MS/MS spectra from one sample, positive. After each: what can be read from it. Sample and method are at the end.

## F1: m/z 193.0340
+++ [above 33% of base peak]: 68.9977 [C3HO2+ (C3H8O5 lost)] / 129.0183 [C5H5O4+ (CH2O2 + H2O lost)] / 136.0618 | ++ [8-33%]: 56.0501 / 87.0082 [C3H3O3+ (C3H6O4 lost)] / 88.0219 / 111.0079 [C5H3O3+ (CH6O4 lost)] / 139.0025 / 157.0131 [C6H5O5+ (2 H2O lost)] / 170.0655 | + [below 8%]: 55.0185 / 55.0549 / 61.0113 / 67.0548 / 70.0658 / 91.0546 / 115.0028 / 119.0354 / 137.0457 [C4H9O5+ (C2O2 lost)] / 147.0287 [C5H7O5+ (CH2O2 lost)]
Interpretation: The ion is C6H9O7+. Likely class: Carboxylic acids and derivatives. RT 4.6 min.

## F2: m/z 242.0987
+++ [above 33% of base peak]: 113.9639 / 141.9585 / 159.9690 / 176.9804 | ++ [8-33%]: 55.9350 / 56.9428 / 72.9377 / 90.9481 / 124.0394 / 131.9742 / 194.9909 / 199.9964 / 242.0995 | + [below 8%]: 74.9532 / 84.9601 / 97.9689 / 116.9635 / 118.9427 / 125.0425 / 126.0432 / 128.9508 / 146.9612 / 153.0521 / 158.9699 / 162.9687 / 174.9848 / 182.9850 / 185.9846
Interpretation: The ion is C9H17NNaO5+. Another ion of the same compound would help confirm this. Much of the strong signal is not assigned to this ion. RT 5.5 min.

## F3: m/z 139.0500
+++ [above 33% of base peak]: 121.0398 [C6H5N2O+ (H2O lost)] | ++ [8-33%]: 56.9654 / 68.9977 [C3HO2+ (C3H6N2 lost)] / 93.0451 [C5H5N2+ (CH2O2 lost)] | + [below 8%]: 66.0345 / 111.0080 / 139.0501 [C6H7N2O2+ precursor]
Interpretation: Tentatively Urocanic acid, O=C(O)C=Cc1cnc[nH]1 (C6H6N2O2, [M+H]+). RT 4.6 min.
Chance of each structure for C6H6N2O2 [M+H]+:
- Urocanic acid, O=C(O)C=Cc1cnc[nH]1, p=54%
- 2-(1H-pyrimidin-6-ylidene)acetic acid, O=C(O)C=C1C=CN=CN1, p=8%
- something else, p=38%

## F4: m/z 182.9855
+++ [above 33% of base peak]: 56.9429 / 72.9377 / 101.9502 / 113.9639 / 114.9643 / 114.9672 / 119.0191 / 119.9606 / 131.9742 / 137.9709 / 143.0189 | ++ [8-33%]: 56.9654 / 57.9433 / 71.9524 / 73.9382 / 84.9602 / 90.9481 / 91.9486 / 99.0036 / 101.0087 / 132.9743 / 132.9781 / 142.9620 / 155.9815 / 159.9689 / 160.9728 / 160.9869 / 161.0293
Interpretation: Likely inorganic or metal-containing ion. RT 5.0 min.

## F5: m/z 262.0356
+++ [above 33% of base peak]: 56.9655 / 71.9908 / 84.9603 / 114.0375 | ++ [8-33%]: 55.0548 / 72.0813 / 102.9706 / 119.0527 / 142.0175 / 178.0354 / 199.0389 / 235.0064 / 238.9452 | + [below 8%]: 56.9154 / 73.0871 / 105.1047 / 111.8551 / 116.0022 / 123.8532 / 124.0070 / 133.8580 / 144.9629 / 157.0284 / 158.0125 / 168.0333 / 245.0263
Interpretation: By mass alone: 55.0548 C4H7+. RT 5.6 min.

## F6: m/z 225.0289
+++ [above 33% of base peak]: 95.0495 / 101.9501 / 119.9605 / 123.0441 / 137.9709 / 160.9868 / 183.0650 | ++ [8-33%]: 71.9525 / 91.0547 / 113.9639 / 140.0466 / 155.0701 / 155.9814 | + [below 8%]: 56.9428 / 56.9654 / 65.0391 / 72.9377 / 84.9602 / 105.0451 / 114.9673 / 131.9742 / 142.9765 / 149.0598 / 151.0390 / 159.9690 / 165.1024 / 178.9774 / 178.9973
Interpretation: Likely inorganic or metal-containing ion. This scan alone may not settle the call. RT 5.4 min.

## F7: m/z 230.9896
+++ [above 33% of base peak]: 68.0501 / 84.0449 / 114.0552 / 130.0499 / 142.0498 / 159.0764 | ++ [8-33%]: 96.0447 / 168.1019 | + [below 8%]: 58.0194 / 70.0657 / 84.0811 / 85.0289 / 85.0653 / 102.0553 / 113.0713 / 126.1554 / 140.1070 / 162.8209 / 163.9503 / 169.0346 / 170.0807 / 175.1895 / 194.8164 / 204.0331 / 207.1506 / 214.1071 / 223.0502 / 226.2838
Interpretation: Best ion formula, uncertain: C6H8KO7+. Another ion of the same compound would help confirm this. Much of the strong signal is not assigned to this ion. RT 4.6 min.

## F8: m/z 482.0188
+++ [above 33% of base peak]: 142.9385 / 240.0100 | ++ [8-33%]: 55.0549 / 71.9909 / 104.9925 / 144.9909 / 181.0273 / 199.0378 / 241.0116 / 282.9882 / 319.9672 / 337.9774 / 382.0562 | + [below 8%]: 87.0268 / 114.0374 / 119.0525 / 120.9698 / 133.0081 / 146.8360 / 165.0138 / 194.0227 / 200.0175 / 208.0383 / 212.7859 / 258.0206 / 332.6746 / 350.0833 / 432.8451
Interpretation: Mass differences fit C6H10O5 to 319.9672. By mass alone: 55.0549 C4H7+. RT 4.6 min.

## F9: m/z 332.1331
+++ [above 33% of base peak]: 108.0811 [C7H10N+] / 152.0706 [C8H10NO2+ (C6H12O6 lost)] / 314.1231 [C14H20NO7+ (H2O lost)] | ++ [8-33%]: 69.0341 [C4H5O+] / 85.0289 [C4H5O2+] / 123.0554 / 123.0679 / 124.0758 [C7H10NO+] / 134.0601 [C8H8NO+ (C6H14O7 lost)] / 136.0618 / 136.0756 [C8H10NO+ (C6H12O7 lost)] / 332.1336 [C14H22NO8+ precursor] | + [below 8%]: 61.0291 / 65.0393 / 67.0549 [C5H7+] / 70.0658 / 79.0548 [C6H7+] / 80.0500 / 81.0340 / 81.0705 / 96.0813 / 97.0289 [C5H5O2+] / 106.0654 [C7H8N+] / 170.0810 [C8H12NO3+ (C6H10O5 lost)] / 218.2143
Interpretation: Tentatively Pyridoxine + O-Hex, Cc1ncc(COC2OC(CO)C(O)C(O)C2O)c(CO)c1O or a related isomer (C14H21NO8, [M+H]+). Likely class: Pyridines and derivatives. RT 4.6 min.
Chance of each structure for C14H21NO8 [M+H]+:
- Pyridoxine + O-Hex, Cc1ncc(COC2OC(CO)C(O)C(O)C2O)c(CO)c1O, p=17%
- Cc1ncc(COCC2OC(O)C(O)C(O)C2O)c(CO)c1O, p=6%
- Cc1ncc(COC2(CO)OC(CO)C(O)C2O)c(CO)c1O, p=4%
- something else, p=73%

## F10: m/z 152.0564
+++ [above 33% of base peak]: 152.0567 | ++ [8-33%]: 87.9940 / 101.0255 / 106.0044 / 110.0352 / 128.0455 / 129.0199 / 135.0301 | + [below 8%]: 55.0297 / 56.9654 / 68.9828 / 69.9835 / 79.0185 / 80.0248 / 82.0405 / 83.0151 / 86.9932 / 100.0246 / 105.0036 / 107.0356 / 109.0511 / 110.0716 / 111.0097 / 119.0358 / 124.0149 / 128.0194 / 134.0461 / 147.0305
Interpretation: The ion is C5H6N5O+. RT 4.7 min.

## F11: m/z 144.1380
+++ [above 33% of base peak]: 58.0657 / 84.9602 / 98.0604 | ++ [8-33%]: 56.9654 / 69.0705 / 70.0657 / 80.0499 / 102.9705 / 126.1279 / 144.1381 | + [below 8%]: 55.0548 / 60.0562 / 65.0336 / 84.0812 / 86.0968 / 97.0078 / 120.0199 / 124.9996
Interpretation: Likely formula C8H17NO ([M+H]+, ion C8H18NO+). Much of the strong signal is not assigned to this ion. RT 5.0 min.

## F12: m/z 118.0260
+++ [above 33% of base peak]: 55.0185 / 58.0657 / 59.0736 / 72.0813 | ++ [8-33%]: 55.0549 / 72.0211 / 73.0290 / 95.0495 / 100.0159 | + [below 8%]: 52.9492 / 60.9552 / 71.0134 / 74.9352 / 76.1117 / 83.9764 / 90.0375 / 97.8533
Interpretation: Mass differences fit H2O to 100.0159, CH2O2 to 72.0211. By mass alone: 73.0290 C3H5O2+, 71.0134 C3H3O2+, 55.0185 C3H3O+. RT 4.8 min.

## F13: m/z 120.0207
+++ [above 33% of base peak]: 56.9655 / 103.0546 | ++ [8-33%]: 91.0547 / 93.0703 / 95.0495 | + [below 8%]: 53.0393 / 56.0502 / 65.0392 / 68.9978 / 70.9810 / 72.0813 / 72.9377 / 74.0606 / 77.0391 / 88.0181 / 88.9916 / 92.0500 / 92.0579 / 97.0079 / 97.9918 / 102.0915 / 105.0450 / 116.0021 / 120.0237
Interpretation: Not annotated. RT 5.0 min.

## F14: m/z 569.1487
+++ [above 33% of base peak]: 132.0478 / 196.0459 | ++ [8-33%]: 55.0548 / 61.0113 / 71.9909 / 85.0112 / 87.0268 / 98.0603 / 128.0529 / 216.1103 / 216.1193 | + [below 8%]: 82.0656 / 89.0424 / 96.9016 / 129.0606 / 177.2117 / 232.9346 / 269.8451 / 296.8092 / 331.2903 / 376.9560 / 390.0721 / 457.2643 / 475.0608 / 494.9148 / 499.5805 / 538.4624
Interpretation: By mass alone: 98.0603 C5H8NO+, 82.0656 C5H8N+, 55.0548 C4H7+. RT 4.6 min.

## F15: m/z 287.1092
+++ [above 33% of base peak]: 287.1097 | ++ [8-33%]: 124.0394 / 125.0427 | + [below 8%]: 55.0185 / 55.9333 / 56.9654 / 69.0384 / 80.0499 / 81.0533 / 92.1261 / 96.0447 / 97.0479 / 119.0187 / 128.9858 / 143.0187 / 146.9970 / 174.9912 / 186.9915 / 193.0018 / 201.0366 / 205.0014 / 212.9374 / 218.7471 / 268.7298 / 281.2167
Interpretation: By mass alone: 80.0499 C5H6N+, 55.0185 C3H3O+. RT 4.7 min.

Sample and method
Source: Arabidopsis thaliana
Instrument: Q Exactive
Genotype: sulfotransferase 2a mutant
Material: leaves
Extract: methanol-water (1:1)
Treatment: wounding
Method: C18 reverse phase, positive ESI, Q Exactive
Setting: ambient light
Time: 6 h after wounding
Study: Athaliana WT mutant 0-6h positive mode
